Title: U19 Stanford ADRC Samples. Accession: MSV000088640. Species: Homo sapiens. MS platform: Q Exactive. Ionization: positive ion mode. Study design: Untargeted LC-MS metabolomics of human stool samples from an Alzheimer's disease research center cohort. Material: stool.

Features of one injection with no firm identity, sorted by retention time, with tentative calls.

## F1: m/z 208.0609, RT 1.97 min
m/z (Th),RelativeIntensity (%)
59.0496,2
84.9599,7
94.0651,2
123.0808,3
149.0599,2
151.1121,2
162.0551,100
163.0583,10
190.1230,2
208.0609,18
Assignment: C10H10NO4+; most likely C10H9NO4 as [M+H]+. No structure assigned. Estimated probability 0.89.
Annotated peaks: 208.0609 C10H10NO4+ precursor; 162.0551 C9H8NO2+ (CH2O2 lost)

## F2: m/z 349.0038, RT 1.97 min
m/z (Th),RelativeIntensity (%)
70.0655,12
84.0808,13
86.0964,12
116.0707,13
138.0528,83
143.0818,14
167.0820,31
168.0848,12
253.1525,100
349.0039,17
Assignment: Tentative composition C11H10N4NaO4S2+. Another ion of the same compound would help confirm this.

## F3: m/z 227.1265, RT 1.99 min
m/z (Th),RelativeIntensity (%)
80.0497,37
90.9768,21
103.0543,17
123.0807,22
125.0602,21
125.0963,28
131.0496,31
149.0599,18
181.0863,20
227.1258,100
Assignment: Low-mass fragments fit 125.0963 C8H13O+, 125.0602 C7H9O2+, 123.0807 C8H11O+, 80.0497 C5H6N+.

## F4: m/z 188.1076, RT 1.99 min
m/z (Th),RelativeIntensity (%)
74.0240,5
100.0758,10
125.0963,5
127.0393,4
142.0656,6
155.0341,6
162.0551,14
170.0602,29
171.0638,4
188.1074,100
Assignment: Tentative composition C12H14NO+. This spectrum alone may not be enough to confirm it.

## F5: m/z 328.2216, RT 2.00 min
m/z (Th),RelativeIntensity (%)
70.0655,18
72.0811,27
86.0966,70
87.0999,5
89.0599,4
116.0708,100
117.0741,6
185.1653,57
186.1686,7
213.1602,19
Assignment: Tentatively Leu-Val-Pro, CC(C)CC(N)C(=O)NC(C(=O)N1CCCC1C(=O)O)C(C)C or a related isomer (C16H29N3O4, [M+H]+). Estimated probability 0.52.
Annotated peaks: 213.1602 C11H21N2O2+ (C5H9NO2 lost); 185.1653 C10H21N2O+ (C6H9NO3 lost); 116.0708 C5H10NO2+; 86.0966 C5H12N+; 72.0811 C4H10N+; 70.0655 C4H8N+
Chance of each structure for C16H29N3O4 [M+H]+: Ile-Val-Pro, CCC(C)C(N)C(=O)NC(C(=O)N1CCCC1C(=O)O)C(C)C: 10%; Val-Ile-Pro, CCC(C)C(NC(=O)C(N)C(C)C)C(=O)N1CCCC1C(=O)O: 8%; Leu-Val-Pro, CC(C)CC(N)C(=O)NC(C(=O)N1CCCC1C(=O)O)C(C)C: 6%; Val-Leu-Pro, CC(C)CC(NC(=O)C(N)C(C)C)C(=O)N1CCCC1C(=O)O: 4%; something else: 72%

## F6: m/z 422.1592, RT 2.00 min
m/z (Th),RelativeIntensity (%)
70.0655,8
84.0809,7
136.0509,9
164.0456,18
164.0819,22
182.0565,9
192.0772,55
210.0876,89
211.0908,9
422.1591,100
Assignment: Tentatively O=c1n(CCCN2CCN(c3ccc(O)c(Cl)c3)CC2)nc2n1C=CC(O)C2O (C19H24ClN5O4, [M+H]+). Likely class: Diazinanes. Estimated probability 0.62.
Annotated peaks: 422.1591 C19H25ClN5O4+ precursor; 210.0876 C9H12N3O3+; 192.0772 C9H10N3O2+; 182.0565 C7H8N3O3+; 164.0819 C8H10N3O+; 164.0456 C7H6N3O2+; 136.0509 C6H6N3O+; 84.0809 C5H10N+; 70.0655 C4H8N+
Chance of each structure for C19H24ClN5O4 [M+H]+: O=c1n(CCCN2CCN(c3ccc(O)c(Cl)c3)CC2)nc2n1C=CC(O)C2O: 62%; something else: 38%

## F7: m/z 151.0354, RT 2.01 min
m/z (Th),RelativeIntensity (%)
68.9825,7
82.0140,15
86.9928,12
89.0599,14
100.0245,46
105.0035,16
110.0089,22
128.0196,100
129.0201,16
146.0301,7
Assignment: Probably not a sample metabolite as such: magnesium adduct ion, MgC5H7N2O2+. Estimated probability 0.79.

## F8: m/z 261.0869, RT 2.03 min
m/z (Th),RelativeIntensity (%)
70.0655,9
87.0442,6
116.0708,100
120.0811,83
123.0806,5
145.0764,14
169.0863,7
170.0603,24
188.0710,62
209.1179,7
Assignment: C13H13N2O4+; most likely C13H12N2O4 as [M+H]+. No structure assigned. Estimated probability 0.93.
Annotated peaks: 188.0710 C11H10NO2+ (C2H3NO2 lost); 170.0603 C11H8NO+ (C2H5NO3 lost); 145.0764 C9H9N2+ (C4H4O4 lost); 120.0811 C8H10N+ (C5H3NO4 lost); 87.0442 C4H7O2+ (C9H6N2O2 lost); 70.0655 C4H8N+ (C9H5NO4 lost)
Chance of each structure for C13H12N2O4 [M+H]+: O=C(O)C1Cc2c([nH]c3ccccc23)C(C(=O)O)N1: 49%; something else: 51%
